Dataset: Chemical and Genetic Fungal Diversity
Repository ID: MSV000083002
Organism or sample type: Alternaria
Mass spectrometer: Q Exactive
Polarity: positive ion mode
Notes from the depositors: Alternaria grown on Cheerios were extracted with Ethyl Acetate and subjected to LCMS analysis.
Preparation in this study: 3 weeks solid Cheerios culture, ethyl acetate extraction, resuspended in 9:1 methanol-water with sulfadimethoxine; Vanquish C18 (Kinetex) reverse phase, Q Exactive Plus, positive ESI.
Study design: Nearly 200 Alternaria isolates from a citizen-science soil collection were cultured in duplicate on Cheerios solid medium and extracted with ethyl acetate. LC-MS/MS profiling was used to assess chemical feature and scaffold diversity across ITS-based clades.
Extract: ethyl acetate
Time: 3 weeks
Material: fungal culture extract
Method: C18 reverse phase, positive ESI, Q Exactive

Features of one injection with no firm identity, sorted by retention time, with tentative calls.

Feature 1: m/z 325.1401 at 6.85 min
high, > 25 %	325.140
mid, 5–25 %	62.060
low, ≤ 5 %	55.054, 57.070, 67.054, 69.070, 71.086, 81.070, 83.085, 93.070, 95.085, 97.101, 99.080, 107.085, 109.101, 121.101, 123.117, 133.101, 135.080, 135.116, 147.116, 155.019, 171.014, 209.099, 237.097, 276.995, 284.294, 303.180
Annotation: Ion formula C18H22NaO4+; adduct and structure open. Another ion of the same compound would help confirm this.

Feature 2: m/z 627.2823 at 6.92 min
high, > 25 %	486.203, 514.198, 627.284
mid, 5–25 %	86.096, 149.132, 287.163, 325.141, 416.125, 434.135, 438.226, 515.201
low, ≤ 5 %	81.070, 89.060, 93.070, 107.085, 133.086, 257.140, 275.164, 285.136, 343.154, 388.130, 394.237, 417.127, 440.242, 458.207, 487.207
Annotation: Small ions: 149.132 C11H17+, 86.096 C5H12N+. No formula scored well. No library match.

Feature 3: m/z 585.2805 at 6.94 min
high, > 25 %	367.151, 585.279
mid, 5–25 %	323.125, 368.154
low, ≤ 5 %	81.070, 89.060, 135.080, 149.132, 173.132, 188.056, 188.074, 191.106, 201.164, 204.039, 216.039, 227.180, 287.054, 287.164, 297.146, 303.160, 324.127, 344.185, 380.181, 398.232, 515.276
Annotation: Small ions: 135.080 C9H11O+. No formula scored well. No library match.

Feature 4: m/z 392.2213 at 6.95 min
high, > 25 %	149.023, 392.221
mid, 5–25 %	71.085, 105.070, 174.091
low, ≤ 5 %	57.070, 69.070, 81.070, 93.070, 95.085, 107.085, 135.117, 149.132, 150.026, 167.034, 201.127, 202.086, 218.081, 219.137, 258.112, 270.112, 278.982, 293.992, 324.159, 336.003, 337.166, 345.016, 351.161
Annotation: Tentative composition C25H30NO3+.
Fragment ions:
m/z 57.070 C4H9+
m/z 69.070 C5H9+
m/z 71.085 C5H11+
m/z 81.070 C6H9+
m/z 93.070 C7H9+
m/z 105.070 C8H9+
m/z 107.085 C8H11+
m/z 135.117 C10H15+
m/z 149.023 C8H5O3+
m/z 149.132 C11H17+
m/z 174.091 C11H12NO+
m/z 201.127 C14H17O+
m/z 202.086 C12H12NO2+
m/z 218.081 C12H12NO3+
m/z 219.137 C14H19O2+
m/z 258.112 C15H16NO3+
m/z 270.112 C16H16NO3+
m/z 324.159 C20H22NO3+
m/z 392.221 C25H30NO3+ (precursor)

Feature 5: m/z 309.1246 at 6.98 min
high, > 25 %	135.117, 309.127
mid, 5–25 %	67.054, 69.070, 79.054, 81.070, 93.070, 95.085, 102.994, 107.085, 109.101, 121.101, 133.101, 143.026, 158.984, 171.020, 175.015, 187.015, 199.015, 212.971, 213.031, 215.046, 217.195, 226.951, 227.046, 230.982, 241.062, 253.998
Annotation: Precursor loses C5H8 to 241.062. Small ions: 135.117 C10H15+, 133.101 C10H13+, 121.101 C9H13+, 109.101 C8H13+, 107.085 C8H11+, 95.085 C7H11+, 93.070 C7H9+, 81.070 C6H9+, 79.054 C6H7+, 69.070 C5H9+, 67.054 C5H7+. Ranked ion formulas (unconfirmed): C17H22ClO3+ 0.10. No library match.

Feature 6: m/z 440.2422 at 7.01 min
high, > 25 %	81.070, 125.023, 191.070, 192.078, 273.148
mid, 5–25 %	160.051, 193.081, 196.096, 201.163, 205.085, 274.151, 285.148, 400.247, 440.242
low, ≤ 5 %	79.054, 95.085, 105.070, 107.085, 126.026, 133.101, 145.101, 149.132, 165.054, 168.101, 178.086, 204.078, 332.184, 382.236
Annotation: Ranked ion formulas (unconfirmed): C26H34NO5+ 0.88. Assuming C26H34NO5+: main product ions: 382.236 C24H32NO3+, 285.148 C18H21O3+, 273.148 C17H21O3+, 205.085 C12H13O3+, 201.163 C15H21+, 196.096 C10H14NO3+, 191.070 C11H11O3+, 168.101 C9H14NO2+, 165.054 C9H9O3+, 133.101 C10H13+, 125.023 C6H5O3+, 81.070 C6H9+, 79.054 C6H7+. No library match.

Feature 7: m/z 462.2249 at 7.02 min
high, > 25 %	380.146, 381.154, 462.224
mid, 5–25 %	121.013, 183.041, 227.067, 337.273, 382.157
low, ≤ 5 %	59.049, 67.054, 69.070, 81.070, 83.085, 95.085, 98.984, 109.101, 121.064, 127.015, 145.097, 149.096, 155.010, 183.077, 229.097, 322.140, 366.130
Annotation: Small ions: 81.070 C6H9+. Ranked ion formulas (unconfirmed): C21H37NO8P+ 0.20. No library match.

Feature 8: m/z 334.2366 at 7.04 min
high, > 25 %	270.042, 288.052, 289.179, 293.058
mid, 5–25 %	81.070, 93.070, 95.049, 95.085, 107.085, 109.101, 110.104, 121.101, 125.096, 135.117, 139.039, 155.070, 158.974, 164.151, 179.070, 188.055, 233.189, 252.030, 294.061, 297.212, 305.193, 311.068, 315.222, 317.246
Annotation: Tentative composition C20H32NO3+. Some main peaks are unassigned, so the spectrum may be mixed.

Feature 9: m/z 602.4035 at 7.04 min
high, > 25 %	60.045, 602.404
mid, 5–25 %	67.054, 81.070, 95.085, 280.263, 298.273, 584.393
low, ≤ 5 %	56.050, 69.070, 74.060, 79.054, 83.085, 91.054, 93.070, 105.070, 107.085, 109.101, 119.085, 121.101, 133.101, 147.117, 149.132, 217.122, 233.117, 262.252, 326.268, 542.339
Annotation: Tentative composition C35H56NO7+.
Fragment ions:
m/z 60.045 C2H6NO+
m/z 67.054 C5H7+
m/z 69.070 C5H9+
m/z 74.060 C3H8NO+
m/z 81.070 C6H9+
m/z 83.085 C6H11+
m/z 93.070 C7H9+
m/z 95.085 C7H11+
m/z 109.101 C8H13+
m/z 133.101 C10H13+
m/z 149.132 C11H17+
m/z 233.117 C14H17O3+
m/z 280.263 C18H34NO+
m/z 298.273 C18H36NO2+
m/z 326.268 C19H36NO3+
m/z 584.393 C35H54NO6+
m/z 602.404 C35H56NO7+ (precursor)

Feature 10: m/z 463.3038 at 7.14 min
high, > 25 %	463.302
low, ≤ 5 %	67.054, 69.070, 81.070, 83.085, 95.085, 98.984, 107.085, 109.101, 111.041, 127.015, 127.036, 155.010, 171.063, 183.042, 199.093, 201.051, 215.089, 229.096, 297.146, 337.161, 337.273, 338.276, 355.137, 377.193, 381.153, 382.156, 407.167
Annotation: Tentative composition C27H43O6+. A better scan would help confirm this.

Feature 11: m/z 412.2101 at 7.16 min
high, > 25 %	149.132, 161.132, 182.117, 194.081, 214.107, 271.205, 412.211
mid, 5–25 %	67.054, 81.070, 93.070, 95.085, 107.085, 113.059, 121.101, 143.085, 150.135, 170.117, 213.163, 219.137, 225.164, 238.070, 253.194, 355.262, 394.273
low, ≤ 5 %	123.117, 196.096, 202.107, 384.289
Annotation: Small ions: 170.117 C9H16NO2+, 161.132 C12H17+, 149.132 C11H17+, 143.085 C11H11+, 121.101 C9H13+, 113.059 C6H9O2+, 107.085 C8H11+, 95.085 C7H11+, 93.070 C7H9+, 81.070 C6H9+, 67.054 C5H7+. Ranked ion formulas (unconfirmed): C24H30NO5+ 0.29. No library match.

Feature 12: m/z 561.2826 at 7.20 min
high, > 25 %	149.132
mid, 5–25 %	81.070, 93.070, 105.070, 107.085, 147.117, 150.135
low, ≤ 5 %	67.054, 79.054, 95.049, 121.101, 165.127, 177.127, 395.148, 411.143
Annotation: Ranked ion formulas (unconfirmed): C34H41O7+ 0.54. Assuming C34H41O7+: assigned ions: 149.132 C11H17+, 147.117 C11H15+, 121.101 C9H13+, 107.085 C8H11+, 105.070 C8H9+, 93.070 C7H9+, 81.070 C6H9+, 67.054 C5H7+. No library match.

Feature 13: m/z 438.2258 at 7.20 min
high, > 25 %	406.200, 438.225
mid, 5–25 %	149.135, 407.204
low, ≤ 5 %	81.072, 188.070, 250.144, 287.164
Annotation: Precursor loses CH4O to 406.200. Ranked ion formulas (unconfirmed): C26H32NO5+ 0.15. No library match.

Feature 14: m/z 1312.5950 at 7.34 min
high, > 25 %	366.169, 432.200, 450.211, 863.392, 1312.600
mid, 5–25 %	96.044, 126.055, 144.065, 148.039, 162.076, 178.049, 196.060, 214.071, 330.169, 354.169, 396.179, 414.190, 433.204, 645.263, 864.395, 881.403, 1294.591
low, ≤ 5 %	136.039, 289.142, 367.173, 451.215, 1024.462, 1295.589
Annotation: Small ions: 162.076 C6H12NO4+, 144.065 C6H10NO3+, 126.055 C6H8NO2+, 96.044 C5H6NO+. No formula scored well. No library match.

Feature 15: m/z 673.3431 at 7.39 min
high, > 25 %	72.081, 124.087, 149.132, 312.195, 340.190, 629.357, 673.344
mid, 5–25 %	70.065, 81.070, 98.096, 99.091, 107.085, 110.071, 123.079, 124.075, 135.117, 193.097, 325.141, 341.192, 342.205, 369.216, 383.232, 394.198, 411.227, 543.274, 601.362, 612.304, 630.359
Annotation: Small ions: 149.132 C11H17+, 135.117 C10H15+, 124.087 C6H10N3+, 124.075 C7H10NO+, 110.071 C5H8N3+, 107.085 C8H11+, 99.091 C5H11N2+, 98.096 C6H12N+, 81.070 C6H9+, 72.081 C4H10N+, 70.065 C4H8N+. Often a marker: 110.071 (histidine immonium); isomers are possible. No formula scored well. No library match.

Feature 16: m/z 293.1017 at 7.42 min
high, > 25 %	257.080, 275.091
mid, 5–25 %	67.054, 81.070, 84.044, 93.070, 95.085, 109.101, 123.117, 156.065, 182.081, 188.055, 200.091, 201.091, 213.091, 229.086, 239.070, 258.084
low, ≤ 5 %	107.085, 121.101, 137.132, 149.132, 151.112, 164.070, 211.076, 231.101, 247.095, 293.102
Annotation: [M+H]+ of C15H16O6; a weak lead is Altenuene, COc1cc(O)c2c(c1)C1=CC(O)C(O)CC1(C)OC2=O or something close to it.
Candidates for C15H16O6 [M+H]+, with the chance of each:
Altenuene, COc1cc(O)c2c(c1)C1=CC(O)C(O)CC1(C)OC2=O: 32%
not listed: 68%
Fragment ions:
m/z 67.054 C5H7+
m/z 81.070 C6H9+
m/z 93.070 C7H9+
m/z 95.085 C7H11+
m/z 107.085 C8H11+
m/z 109.101 C8H13+
m/z 121.101 C9H13+
m/z 201.091 C13H13O2+
m/z 213.091 C14H13O2+
m/z 229.086 C14H13O3+
m/z 231.101 C14H15O3+
m/z 239.070 C15H11O3+
m/z 257.080 C15H13O4+
m/z 275.091 C15H15O5+
m/z 293.102 C15H17O6+ (precursor)

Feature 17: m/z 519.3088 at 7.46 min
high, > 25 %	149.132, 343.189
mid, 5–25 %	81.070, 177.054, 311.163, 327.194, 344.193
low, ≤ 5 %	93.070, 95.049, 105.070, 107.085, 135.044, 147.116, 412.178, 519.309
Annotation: Ranked ion formulas (unconfirmed): C33H43O5+ 0.64; C25H47N2O7S+ 0.23. Assuming C33H43O5+: fragment formulas: 343.189 C21H27O4+, 327.194 C21H27O3+, 311.163 C20H23O3+, 177.054 C10H9O3+, 149.132 C11H17+, 147.116 C11H15+, 135.044 C8H7O2+, 81.070 C6H9+. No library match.

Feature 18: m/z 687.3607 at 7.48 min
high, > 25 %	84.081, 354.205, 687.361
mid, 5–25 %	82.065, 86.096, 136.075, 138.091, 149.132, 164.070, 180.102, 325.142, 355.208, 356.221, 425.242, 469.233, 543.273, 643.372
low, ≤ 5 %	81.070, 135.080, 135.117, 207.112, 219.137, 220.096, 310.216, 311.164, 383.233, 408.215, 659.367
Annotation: Precursor loses CO2 to 643.372. Small ions: 149.132 C11H17+, 138.091 C8H12NO+, 136.075 C8H10NO+, 86.096 C5H12N+, 84.081 C5H10N+, 82.065 C5H8N+. Often a marker: 84.081 (lysine or pipecolate immonium); isomers are possible. No formula scored well. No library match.

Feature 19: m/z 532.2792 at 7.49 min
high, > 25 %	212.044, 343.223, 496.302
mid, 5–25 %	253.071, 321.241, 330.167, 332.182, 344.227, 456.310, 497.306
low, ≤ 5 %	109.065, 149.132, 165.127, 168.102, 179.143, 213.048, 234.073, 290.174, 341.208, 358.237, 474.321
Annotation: Tentative composition C28H44ClNNaO5+.
Fragment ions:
m/z 149.132 C11H17+
m/z 179.143 C12H19O+
m/z 212.044 C8H12ClNNaO2+
m/z 321.241 C20H33O3+
m/z 330.167 C17H25NNaO4+
m/z 332.182 C17H27NNaO4+
m/z 343.223 C20H32NaO3+
m/z 456.310 C28H42NO4+
m/z 496.302 C28H43NNaO5+
